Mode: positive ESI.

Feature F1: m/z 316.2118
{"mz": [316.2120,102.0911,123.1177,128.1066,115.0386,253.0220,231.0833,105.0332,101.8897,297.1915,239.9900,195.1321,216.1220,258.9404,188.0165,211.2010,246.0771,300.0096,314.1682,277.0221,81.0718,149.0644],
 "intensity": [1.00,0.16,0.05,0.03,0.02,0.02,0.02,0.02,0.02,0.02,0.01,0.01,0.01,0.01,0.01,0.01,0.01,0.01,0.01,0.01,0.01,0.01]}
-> Best ion formula, uncertain: C16H30NO5+. This scan alone may not settle the call. Retention 120 s.
Chance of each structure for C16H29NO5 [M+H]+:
  COC(=O)CCC(=O)OCCN1C(C)(C)CC(O)CC1(C)C (24%)
  C=C(CC(=O)OC)OOCCN1C(C)(C)CC(O)CC1(C)C (9%)
  something else (67%)
Fragment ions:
  102.0911 C5H12NO+
  105.0332 C7H5O+
  115.0386 C5H7O3+
  128.1066 C7H14NO+ loss of C9H16O4
  216.1220 C10H18NO4+ loss of C6H12O
  316.2120 C16H30NO5+ (precursor)

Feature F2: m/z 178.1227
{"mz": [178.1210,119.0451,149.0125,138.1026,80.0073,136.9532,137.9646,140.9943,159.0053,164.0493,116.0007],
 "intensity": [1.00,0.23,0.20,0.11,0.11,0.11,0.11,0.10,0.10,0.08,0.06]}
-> Best ion formula, uncertain: C11H16NO+. Retention 140 s.

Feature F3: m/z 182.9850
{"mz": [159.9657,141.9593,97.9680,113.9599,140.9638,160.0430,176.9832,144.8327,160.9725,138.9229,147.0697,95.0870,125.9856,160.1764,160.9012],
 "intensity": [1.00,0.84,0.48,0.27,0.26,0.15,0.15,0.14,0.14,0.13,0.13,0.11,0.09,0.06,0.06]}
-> Likely inorganic or metal-containing ion. Retention 123 s.

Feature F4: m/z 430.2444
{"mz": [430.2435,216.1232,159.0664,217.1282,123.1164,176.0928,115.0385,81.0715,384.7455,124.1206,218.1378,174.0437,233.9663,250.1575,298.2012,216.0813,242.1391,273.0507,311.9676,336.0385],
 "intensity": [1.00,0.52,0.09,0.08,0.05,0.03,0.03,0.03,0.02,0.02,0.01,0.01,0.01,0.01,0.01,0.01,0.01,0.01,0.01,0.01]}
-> Likely COC(=O)CCC(=O)OCCN1C(C)(C)CC(OC(=O)CCC(=O)OC)CC1(C)C (C21H35NO8, [M+H]+). Retention 136 s.
Chance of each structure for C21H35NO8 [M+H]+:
  COC(=O)CCC(=O)OCCN1C(C)(C)CC(OC(=O)CCC(=O)OC)CC1(C)C (75%)
  something else (25%)
Fragment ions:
  115.0385 C5H7O3+
  123.1164 C9H15+
  159.0664 C10H9NO+•
  216.1232 C10H18NO4+
  430.2435 C21H36NO8+ (precursor)

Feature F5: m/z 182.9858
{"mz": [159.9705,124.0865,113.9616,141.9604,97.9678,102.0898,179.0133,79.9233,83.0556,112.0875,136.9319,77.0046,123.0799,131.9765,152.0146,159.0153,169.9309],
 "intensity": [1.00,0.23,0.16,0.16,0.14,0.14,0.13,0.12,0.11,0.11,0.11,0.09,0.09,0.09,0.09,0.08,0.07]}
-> Likely inorganic or metal-containing ion. This scan alone may not settle the call. Retention 142 s.

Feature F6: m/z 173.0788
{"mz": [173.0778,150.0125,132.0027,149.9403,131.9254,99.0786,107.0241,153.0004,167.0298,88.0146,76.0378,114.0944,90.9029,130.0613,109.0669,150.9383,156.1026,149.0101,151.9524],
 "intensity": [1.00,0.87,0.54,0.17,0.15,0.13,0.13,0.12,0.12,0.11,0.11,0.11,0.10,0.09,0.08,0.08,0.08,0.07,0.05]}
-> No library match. No formula scored well. Mass differences fit C2H2O3 to 99.0786. Retention 135 s.

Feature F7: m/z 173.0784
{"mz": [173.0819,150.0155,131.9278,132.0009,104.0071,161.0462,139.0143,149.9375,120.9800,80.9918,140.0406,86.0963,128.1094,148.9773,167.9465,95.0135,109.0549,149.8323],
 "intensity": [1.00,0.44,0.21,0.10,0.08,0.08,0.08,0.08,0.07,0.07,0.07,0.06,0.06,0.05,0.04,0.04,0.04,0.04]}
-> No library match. No formula scored well. Retention 128 s.

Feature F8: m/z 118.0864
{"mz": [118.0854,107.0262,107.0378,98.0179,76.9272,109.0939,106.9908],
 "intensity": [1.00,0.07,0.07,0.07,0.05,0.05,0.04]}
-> Best ion formula, uncertain: C5H12NO2+. Retention 141 s.

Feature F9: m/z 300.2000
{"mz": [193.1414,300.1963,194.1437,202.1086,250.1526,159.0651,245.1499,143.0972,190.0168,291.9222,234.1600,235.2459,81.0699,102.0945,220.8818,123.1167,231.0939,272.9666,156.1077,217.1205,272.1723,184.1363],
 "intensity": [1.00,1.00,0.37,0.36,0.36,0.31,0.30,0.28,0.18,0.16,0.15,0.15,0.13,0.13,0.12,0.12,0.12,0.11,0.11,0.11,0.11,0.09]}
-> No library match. No formula scored well. Retention 120 s.

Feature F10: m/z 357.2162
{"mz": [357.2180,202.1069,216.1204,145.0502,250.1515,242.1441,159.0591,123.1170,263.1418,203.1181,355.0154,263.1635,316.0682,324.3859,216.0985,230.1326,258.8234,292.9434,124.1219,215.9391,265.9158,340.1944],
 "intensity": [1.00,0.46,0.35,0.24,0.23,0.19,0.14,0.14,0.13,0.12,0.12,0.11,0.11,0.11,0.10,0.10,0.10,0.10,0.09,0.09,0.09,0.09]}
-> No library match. No formula scored well. Retention 135 s.

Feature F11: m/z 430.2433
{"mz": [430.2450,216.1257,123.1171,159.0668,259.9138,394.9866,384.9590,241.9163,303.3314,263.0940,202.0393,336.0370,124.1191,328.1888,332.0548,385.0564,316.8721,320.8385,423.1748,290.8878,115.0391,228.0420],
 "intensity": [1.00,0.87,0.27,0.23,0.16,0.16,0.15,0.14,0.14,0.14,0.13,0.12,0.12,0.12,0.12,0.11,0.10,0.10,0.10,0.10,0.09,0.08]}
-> Ion formula C21H36NO8+; adduct and structure open. This scan alone may not settle the call. Some main peaks are unassigned, so the spectrum may be mixed. Retention 139 s.

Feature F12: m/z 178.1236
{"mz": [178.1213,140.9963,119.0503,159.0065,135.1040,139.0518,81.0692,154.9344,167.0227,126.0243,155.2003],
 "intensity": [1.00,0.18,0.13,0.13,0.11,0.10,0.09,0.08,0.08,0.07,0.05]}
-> Best ion formula, uncertain: C11H16NO+. This scan alone may not settle the call. Retention 137 s.

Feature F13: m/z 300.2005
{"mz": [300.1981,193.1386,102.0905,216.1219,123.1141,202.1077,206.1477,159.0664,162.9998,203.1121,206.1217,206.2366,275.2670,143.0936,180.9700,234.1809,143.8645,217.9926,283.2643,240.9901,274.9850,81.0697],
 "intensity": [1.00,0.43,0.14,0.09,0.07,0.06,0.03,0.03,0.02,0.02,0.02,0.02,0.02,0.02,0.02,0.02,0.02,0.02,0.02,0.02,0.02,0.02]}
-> Best ion formula, uncertain: C12H30NO7+. The call may need more than this one scan. Retention 122 s.

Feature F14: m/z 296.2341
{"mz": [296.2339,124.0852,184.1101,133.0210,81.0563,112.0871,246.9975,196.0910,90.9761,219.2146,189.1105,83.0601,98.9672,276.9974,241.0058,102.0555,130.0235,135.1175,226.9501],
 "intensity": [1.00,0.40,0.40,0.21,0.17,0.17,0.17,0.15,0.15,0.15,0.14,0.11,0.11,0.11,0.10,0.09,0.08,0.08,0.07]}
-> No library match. No formula scored well. Retention 143 s.

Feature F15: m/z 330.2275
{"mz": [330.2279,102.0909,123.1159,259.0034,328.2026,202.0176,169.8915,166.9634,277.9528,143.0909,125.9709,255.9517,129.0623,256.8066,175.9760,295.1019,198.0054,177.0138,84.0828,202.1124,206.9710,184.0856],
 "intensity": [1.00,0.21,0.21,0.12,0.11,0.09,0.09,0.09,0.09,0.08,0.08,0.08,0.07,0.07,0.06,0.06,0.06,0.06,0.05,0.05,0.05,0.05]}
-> Best ion formula, uncertain: C17H32NO5+. Retention 128 s.

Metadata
Mass spectrometer: maXis
Run type: pooled QC
Dataset: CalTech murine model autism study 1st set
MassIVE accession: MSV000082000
